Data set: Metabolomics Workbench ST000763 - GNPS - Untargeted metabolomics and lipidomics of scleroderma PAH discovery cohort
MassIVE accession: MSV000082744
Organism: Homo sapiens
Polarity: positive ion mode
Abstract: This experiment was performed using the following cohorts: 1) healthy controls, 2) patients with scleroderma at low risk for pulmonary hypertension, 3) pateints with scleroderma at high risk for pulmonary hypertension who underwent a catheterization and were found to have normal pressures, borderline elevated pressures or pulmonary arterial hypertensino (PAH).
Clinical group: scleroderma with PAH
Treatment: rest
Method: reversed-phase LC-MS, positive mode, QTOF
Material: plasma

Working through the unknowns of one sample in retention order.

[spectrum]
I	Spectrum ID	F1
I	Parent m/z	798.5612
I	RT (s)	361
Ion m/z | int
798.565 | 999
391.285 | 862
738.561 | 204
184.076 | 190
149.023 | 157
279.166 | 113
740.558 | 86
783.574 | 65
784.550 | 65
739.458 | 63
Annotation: A weak lead: PC 36:4;O, C44H80NO9P, [M+H]+. A better scan would help confirm this. Estimated probability 0.68.
Annotated peaks: 798.565 = precursor; 784.550 = C43H79NO9P+ (loss of CH2); 740.558 = C42H79NO7P+ (loss of C2H2O2); 738.561 = C43H79O7P+•; 391.285 = C24H39O4+; 184.076 = C12H10NO+

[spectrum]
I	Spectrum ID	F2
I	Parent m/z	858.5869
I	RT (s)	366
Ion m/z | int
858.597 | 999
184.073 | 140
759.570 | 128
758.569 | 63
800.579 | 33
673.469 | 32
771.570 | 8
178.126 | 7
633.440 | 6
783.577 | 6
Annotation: Best ion formula, uncertain: C46H85NO11P+. Estimated probability 0.66.
Annotated peaks: 858.597 = precursor; 800.579 = C44H83NO9P+ (loss of C2H2O2); 759.570 = C45H77NO8+•; 758.569 = C42H81NO8P+ (loss of C4H4O3); 673.469 = C33H70O11P+ (loss of C13H15N); 633.440 = C37H61O8+; 184.073 = C5H15NO4P+
Structure candidates for C46H84NO11P [M+H]+, most likely first: CCCCCCCCCCCCCCCCCC(=O)OCC(COP(=O)([O-])OCC[N+](C)(C)C)OC(=O)CCCC=CCC1C2CC(OO2)C1C=CC(O)CCCCC, p=8%; CCCCCCCCC=CCCCCCCCCOCC(COP(=O)([O-])OCC[N+](C)(C)C)OC(=O)CCCC=CCC1C2CC(OO2)C1C=CC(CCCCC)OO, p=3%; not listed, p=89%

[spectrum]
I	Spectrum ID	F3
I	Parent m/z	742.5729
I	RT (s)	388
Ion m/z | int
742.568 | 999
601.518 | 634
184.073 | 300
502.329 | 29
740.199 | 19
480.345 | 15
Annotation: Formula candidates: C42H81NO7P+, score 0.52. Top candidate: [M+H]+ of C42H80NO7P. If C42H81NO7P+: peaks explained: 601.518 C39H69O4+, 502.329 C26H49NO6P+, 184.073 C5H15NO4P+. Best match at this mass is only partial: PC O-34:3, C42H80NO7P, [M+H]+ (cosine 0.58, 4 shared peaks).

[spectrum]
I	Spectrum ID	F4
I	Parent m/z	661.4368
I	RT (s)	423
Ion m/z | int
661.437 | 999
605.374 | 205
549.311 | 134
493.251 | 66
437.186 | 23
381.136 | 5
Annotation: Neutral losses: C4H8 to 605.374. Formula candidates: C42H62O4P+, score 0.16. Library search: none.

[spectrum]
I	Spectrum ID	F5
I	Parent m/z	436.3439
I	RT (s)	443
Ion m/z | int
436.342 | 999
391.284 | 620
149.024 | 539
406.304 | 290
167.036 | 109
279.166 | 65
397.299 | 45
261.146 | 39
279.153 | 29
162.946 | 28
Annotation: Best ion formula, uncertain: C26H46NO4+. A better scan would help confirm this. Estimated probability 0.75.
Annotated peaks: 436.342 = precursor; 391.284 = C24H39O4+ (loss of C2H7N); 149.024 = C8H5O3+

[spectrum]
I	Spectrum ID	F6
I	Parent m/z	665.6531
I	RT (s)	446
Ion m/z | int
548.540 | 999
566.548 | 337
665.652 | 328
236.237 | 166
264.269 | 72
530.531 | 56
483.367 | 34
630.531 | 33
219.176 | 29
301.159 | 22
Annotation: Probably Cer 42:2;O2, C42H81NO3, as [M+NH4]+. Estimated probability 0.75.
Annotated peaks: 665.652 = precursor; 548.540 = C36H70NO2+ (loss of C6H15NO); 264.269 = C18H34N+; 236.237 = C16H30N+

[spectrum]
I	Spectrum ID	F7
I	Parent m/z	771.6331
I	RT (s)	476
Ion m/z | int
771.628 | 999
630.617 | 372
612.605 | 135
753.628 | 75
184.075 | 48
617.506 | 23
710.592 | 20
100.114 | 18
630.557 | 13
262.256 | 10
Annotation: Neutral losses: H2O to 753.628, C2H8NO4P to 630.617. No formula scored well. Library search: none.

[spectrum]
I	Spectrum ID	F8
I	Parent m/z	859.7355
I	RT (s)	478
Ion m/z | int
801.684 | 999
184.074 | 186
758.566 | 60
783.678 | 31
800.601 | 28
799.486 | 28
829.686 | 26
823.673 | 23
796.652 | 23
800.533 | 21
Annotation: Best ion formula, uncertain: C48H100N4O6P+. This ion alone may not settle the call. Estimated probability 0.52.
Annotated peaks: 801.684 = C46H94N2O6P+ (loss of C2H6N2); 184.074 = C5H15NO4P+

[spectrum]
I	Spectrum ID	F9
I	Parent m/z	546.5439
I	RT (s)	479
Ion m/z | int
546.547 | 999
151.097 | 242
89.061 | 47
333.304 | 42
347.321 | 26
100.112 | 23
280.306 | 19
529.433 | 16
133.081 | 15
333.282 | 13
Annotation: Fragments with one fitting formula: 100.112 C6H14N+, 89.061 C4H9O2+. Often a marker: 89.061 (polyethylene glycol unit); isomers are possible. No formula scored well. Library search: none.

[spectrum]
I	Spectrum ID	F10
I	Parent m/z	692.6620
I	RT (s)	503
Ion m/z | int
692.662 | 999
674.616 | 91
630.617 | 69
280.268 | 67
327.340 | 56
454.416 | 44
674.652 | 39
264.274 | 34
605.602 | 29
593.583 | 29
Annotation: Neutral losses: H2O to 674.652. No formula scored well. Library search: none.

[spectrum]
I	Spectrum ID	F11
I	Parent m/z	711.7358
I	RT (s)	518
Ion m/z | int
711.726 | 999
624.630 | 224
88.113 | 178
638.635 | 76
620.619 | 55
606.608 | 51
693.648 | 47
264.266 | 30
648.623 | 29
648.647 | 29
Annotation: Fragments with one fitting formula: 88.113 C5H14N+. No formula scored well. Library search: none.

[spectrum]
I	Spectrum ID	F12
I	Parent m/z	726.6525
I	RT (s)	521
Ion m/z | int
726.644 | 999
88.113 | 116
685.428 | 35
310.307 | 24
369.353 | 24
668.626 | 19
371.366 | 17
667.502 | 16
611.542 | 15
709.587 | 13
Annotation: Fragments with one fitting formula: 88.113 C5H14N+. No formula scored well. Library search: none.

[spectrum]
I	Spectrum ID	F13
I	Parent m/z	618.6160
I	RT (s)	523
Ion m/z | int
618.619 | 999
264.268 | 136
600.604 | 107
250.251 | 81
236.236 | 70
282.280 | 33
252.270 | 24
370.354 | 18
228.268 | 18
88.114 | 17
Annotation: Ion formula C41H80NO2+; adduct and structure open. A better scan would help confirm this.

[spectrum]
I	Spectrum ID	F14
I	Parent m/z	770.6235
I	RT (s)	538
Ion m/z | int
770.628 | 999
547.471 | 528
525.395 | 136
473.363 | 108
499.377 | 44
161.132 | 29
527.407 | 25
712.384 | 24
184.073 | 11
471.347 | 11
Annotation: Best ion formula, uncertain: C48H84NO6+.
Annotated peaks: 770.628 = precursor; 547.471 = C35H63O4+; 525.395 = C34H53O4+; 499.377 = C32H51O4+; 473.363 = C30H49O4+; 161.132 = C12H17+

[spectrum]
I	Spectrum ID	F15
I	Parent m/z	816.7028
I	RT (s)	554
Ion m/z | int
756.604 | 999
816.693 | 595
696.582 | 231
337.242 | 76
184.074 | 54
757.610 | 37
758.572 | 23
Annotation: Best ion formula, uncertain: C49H95NNaO6+. This ion alone may not settle the call. Some main peaks are unassigned, so the spectrum may be mixed.

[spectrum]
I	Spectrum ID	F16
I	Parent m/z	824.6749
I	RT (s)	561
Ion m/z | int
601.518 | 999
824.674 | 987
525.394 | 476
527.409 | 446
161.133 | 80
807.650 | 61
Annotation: Best ion formula, uncertain: C52H90NO6+.
Annotated peaks: 824.674 = precursor; 807.650 = C52H87O6+ (loss of NH3); 601.518 = C39H69O4+; 527.409 = C34H55O4+; 525.394 = C34H53O4+; 161.133 = C12H17+

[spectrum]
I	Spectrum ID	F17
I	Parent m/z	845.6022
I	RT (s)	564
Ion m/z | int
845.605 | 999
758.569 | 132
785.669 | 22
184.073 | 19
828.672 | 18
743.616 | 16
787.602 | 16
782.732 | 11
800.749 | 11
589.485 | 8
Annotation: Best ion formula, uncertain: C52H86KO6+. This ion alone may not settle the call.

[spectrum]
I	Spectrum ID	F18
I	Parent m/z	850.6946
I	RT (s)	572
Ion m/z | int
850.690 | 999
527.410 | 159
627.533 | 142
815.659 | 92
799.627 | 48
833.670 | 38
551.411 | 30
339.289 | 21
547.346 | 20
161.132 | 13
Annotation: Best ion formula, uncertain: C54H92NO6+.
Annotated peaks: 850.690 = precursor; 833.670 = C54H89O6+ (loss of NH3); 815.659 = C54H87O5+ (loss of H2O + NH3); 627.533 = C41H71O4+; 551.411 = C36H55O4+; 527.410 = C34H55O4+; 339.289 = C21H39O3+; 161.132 = C12H17+

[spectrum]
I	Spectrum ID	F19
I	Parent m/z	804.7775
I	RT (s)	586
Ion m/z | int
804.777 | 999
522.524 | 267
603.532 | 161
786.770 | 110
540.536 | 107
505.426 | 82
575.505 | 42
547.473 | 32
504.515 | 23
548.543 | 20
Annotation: Best ion formula, uncertain: C52H102NO4+. Estimated probability 0.53.
Annotated peaks: 804.777 = precursor; 786.770 = C52H100NO3+ (loss of H2O); 548.543 = C36H70NO2+; 540.536 = C34H70NO3+; 522.524 = C34H68NO2+; 504.515 = C34H66NO+
Structure candidates for C52H101NO4 [M+H]+, most likely first: CCCCCCCCC=CCCCCCCCC(=O)OCC(NC(=O)CCCCCCCCCCCCCCC)C(O)CCCCCCCCCCCCCCC (in silico), p=14%; not listed, p=86%

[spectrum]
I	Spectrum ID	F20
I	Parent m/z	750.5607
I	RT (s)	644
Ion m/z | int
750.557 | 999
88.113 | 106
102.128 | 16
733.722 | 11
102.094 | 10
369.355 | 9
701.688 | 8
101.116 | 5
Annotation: Fragments with one fitting formula: 102.128 C6H16N+, 88.113 C5H14N+. Formula candidates: C40H81NO9P+, score 0.10. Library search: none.

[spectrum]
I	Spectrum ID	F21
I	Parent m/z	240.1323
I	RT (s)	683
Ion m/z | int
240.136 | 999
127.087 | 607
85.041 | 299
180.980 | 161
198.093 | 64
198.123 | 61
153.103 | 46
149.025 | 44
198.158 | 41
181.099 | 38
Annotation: Best ion formula, uncertain: C11H18N3O3+. Estimated probability 0.59.
Annotated peaks: 240.136 = precursor; 198.123 = C9H16N3O2+ (loss of C2H2O); 181.099 = C9H13N2O2+ (loss of C2H5NO); 153.103 = C8H13N2O+ (loss of C3H5NO2); 127.087 = C6H11N2O+ (loss of C5H7NO2); 85.041 = C3H5N2O+ (loss of C8H13NO2)

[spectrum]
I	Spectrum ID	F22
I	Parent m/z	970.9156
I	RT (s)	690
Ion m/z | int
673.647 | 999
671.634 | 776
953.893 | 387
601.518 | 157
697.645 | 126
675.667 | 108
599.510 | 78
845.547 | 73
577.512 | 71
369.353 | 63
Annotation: Best ion formula, uncertain: C63H120NO5+. This ion alone may not settle the call. Estimated probability 0.88.
Annotated peaks: 953.893 = C63H117O5+ (loss of NH3); 675.667 = C45H87O3+; 673.647 = C45H85O3+; 671.634 = C45H83O3+; 601.518 = C39H69O4+; 369.353 = C27H45+

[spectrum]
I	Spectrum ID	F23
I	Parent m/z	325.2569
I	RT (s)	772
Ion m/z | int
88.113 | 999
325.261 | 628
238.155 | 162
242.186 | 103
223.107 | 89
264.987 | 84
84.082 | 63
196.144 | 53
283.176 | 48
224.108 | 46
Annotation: Fragments with one fitting formula: 88.113 C5H14N+, 84.082 C5H10N+. No formula scored well. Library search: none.

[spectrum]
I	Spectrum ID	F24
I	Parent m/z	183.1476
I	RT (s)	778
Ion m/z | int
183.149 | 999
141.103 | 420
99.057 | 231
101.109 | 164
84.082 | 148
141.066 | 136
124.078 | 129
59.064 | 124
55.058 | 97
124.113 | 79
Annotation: No formula scored well. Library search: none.

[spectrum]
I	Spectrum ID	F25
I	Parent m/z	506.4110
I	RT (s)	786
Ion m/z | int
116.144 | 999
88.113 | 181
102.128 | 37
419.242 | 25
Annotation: Formula candidates: C33H52N3O+, score 0.68. Top candidate: [M+H]+ of C33H51N3O. If C33H52N3O+: fragment formulas: 116.144 C7H18N+, 88.113 C5H14N+. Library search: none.

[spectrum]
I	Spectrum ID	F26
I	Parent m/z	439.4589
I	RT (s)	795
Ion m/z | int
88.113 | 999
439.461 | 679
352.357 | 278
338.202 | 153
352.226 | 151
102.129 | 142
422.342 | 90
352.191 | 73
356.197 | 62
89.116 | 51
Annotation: Best ion formula, uncertain: C28H59N2O+. A better scan would help confirm this. Estimated probability 0.72.
Annotated peaks: 439.461 = precursor; 352.357 = C23H46NO+ (loss of C5H13N); 88.113 = C5H14N+

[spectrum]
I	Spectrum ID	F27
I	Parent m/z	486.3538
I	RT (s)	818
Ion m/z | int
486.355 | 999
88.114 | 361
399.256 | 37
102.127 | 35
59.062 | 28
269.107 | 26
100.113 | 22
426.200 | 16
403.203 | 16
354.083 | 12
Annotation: Fragments with one fitting formula: 102.127 C6H16N+, 100.113 C6H14N+. No formula scored well. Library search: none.

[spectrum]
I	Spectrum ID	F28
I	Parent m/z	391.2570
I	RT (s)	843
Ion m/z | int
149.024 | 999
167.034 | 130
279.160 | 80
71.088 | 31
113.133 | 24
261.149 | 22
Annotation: Formula candidates: C22H35N2O4+, score 0.12. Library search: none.

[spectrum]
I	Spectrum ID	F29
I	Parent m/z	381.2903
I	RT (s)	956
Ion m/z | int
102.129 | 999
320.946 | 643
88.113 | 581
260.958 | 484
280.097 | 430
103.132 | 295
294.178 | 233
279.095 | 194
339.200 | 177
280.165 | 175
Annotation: Fragments with one fitting formula: 102.129 C6H16N+, 88.113 C5H14N+. No formula scored well. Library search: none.

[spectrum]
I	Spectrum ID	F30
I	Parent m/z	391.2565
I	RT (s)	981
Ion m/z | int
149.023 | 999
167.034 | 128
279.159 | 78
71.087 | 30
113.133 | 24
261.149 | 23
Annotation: Formula candidates: C22H35N2O4+, score 0.12. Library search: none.

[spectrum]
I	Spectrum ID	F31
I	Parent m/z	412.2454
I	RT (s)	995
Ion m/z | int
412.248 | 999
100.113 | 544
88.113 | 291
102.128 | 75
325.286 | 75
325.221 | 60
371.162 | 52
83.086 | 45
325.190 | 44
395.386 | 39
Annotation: Fragments with one fitting formula: 102.128 C6H16N+, 100.113 C6H14N+, 88.113 C5H14N+, 83.086 C6H11+. Formula candidates: C18H39NO7P+, score 0.27. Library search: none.

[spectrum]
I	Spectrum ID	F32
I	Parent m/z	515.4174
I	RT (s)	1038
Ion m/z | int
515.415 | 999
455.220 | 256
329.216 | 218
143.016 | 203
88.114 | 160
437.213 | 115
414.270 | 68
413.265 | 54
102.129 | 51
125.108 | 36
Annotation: Fragments with one fitting formula: 125.108 C7H13N2+, 102.129 C6H16N+. No formula scored well. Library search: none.

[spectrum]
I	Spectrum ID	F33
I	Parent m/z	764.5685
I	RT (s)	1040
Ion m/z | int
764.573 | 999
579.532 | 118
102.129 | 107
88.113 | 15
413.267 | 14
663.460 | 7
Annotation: Fragments with one fitting formula: 102.129 C6H16N+, 88.113 C5H14N+. No formula scored well. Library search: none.

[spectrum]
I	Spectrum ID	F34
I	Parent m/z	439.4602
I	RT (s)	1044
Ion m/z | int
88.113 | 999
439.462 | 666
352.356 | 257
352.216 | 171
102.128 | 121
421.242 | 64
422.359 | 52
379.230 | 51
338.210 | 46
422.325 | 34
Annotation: Fragments with one fitting formula: 102.128 C6H16N+, 88.113 C5H14N+. No formula scored well. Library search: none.
